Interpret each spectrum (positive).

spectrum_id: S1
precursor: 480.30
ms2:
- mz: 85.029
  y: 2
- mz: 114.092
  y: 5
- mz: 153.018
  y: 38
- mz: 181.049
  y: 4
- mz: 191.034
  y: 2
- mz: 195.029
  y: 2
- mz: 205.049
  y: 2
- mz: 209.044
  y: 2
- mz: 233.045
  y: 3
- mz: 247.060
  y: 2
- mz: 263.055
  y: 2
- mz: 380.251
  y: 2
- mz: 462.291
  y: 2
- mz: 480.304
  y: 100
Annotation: By mass alone: 114.092 C6H12NO+, 85.029 C4H5O2+. Formula: undetermined. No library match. tR 2.0 min.

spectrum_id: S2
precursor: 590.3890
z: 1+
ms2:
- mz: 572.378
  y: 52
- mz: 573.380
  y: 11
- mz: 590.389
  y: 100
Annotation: Formula: undetermined. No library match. tR 2.0 min.

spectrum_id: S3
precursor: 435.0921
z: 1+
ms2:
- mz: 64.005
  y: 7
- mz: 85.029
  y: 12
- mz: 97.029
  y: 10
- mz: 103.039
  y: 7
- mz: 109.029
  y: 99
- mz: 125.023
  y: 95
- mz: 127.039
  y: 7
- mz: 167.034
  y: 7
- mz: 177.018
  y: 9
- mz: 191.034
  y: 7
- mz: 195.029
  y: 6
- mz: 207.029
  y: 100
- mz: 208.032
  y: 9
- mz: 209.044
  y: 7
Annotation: By mass alone: 127.039 C6H7O3+, 125.023 C6H5O3+, 109.029 C6H5O2+, 103.039 C4H7O3+, 97.029 C5H5O2+, 85.029 C4H5O2+. Formula: undetermined. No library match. tR 2.0 min.

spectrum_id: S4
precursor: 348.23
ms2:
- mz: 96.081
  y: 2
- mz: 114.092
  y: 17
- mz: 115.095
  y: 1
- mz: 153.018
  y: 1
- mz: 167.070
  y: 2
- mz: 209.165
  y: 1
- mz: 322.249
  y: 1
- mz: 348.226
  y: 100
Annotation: By mass alone: 114.092 C6H12NO+, 96.081 C6H10N+. Formula: undetermined. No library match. tR 2.0 min.

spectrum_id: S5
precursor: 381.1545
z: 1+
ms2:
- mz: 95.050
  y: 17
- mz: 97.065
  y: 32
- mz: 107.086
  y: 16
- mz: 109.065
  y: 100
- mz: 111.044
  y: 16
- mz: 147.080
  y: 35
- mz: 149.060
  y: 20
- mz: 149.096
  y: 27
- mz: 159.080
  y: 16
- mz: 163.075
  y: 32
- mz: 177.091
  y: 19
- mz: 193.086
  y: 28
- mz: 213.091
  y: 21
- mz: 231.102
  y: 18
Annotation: By mass alone: 159.080 C11H11O+, 149.096 C10H13O+, 111.044 C6H7O2+, 109.065 C7H9O+, 107.086 C8H11+, 97.065 C6H9O+, 95.050 C6H7O+. Formula: undetermined. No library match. tR 2.0 min.

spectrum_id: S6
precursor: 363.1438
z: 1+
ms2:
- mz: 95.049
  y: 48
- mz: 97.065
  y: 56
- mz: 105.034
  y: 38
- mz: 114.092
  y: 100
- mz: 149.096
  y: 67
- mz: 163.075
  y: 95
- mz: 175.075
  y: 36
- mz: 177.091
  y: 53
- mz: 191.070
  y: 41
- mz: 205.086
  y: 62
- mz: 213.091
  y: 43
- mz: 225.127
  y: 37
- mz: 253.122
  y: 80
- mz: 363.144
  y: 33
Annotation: By mass alone: 149.096 C10H13O+, 114.092 C6H12NO+, 97.065 C6H9O+, 95.049 C6H7O+. Formula: undetermined. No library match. tR 2.0 min.

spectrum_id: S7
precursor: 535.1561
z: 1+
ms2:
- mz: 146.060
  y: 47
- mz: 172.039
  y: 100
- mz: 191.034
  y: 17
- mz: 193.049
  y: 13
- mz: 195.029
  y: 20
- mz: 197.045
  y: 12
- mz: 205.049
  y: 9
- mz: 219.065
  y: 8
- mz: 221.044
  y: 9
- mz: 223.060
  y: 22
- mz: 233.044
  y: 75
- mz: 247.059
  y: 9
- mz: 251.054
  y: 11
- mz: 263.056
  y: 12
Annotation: Formula: undetermined. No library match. tR 2.0 min.

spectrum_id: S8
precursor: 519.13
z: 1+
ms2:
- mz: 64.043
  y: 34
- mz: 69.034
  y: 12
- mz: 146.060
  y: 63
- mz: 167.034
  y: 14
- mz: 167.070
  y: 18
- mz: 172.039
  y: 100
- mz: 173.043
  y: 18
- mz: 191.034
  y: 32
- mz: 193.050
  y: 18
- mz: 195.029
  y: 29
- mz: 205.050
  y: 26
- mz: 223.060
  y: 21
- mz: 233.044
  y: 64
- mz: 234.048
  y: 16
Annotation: By mass alone: 146.060 C9H8NO+, 69.034 C4H5O+. Formula: undetermined. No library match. tR 2.0 min.

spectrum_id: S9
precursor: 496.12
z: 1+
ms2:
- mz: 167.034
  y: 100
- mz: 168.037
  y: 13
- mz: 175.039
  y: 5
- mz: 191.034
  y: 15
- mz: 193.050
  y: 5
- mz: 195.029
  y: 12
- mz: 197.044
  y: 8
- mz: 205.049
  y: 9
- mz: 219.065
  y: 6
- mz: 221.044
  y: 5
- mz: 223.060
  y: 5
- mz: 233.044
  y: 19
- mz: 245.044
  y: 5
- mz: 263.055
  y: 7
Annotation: Formula: undetermined. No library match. tR 2.0 min.

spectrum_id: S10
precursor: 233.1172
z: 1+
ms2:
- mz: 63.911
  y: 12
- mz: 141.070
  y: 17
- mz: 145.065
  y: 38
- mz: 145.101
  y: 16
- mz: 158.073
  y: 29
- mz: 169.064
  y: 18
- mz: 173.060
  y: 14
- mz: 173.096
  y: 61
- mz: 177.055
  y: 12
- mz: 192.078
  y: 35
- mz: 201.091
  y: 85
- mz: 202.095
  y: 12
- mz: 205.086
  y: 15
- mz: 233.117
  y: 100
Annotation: By mass alone: 145.101 C11H13+, 141.070 C11H9+. Formula: undetermined. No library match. tR 2.1 min.

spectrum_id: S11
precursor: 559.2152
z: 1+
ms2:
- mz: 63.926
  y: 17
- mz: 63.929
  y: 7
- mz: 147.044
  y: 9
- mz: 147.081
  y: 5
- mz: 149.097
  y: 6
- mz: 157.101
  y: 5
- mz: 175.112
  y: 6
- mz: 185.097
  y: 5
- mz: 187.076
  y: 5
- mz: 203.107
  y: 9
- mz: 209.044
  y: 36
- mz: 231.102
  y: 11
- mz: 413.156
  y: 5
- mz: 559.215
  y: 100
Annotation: By mass alone: 157.101 C12H13+, 149.097 C10H13O+. Formula: undetermined. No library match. tR 2.1 min.

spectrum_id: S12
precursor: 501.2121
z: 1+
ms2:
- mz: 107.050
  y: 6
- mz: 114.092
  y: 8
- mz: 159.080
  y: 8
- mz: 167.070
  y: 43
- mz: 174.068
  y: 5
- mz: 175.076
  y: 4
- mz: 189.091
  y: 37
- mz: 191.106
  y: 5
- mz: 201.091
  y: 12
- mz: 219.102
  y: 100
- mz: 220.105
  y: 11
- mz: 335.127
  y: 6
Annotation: By mass alone: 159.080 C11H11O+, 114.092 C6H12NO+, 107.050 C7H7O+. Formula: undetermined. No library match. tR 2.1 min.

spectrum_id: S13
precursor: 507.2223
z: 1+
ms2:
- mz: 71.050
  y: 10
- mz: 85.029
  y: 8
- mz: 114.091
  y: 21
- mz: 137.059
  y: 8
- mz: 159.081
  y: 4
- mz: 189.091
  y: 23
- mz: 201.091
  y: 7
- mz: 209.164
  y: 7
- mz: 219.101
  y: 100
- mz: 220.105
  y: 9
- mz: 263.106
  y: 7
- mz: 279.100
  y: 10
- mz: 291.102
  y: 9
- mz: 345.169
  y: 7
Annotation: By mass alone: 114.091 C6H12NO+, 85.029 C4H5O2+, 71.050 C4H7O+. Formula: undetermined. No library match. tR 2.1 min.

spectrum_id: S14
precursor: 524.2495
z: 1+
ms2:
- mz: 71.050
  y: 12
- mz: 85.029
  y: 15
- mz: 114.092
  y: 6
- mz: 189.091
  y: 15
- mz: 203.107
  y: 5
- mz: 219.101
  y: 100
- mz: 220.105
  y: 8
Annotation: By mass alone: 114.092 C6H12NO+, 85.029 C4H5O2+, 71.050 C4H7O+. Formula: undetermined. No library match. tR 2.2 min.

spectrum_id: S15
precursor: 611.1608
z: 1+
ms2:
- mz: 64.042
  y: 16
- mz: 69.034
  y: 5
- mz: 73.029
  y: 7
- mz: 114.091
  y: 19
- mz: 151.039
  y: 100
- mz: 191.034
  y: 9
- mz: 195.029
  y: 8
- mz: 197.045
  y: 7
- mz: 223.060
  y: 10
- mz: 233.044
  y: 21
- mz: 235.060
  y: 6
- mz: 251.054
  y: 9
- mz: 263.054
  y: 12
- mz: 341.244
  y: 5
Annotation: By mass alone: 151.039 C8H7O3+, 114.091 C6H12NO+, 73.029 C3H5O2+. Formula: undetermined. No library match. tR 2.2 min.

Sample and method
Organism or sample type: Euphorbiaceae
Mass spectrometer: Q-Exactive Plus
Preparation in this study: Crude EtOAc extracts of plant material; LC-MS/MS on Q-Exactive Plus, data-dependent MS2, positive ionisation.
Method: Q-Exactive Plus, ddMS2, positive mode
Setting: New Caledonia
Extract: ethyl acetate
Material: plant crude extract
Dataset: New Caledonian Euphorbiaceae part2
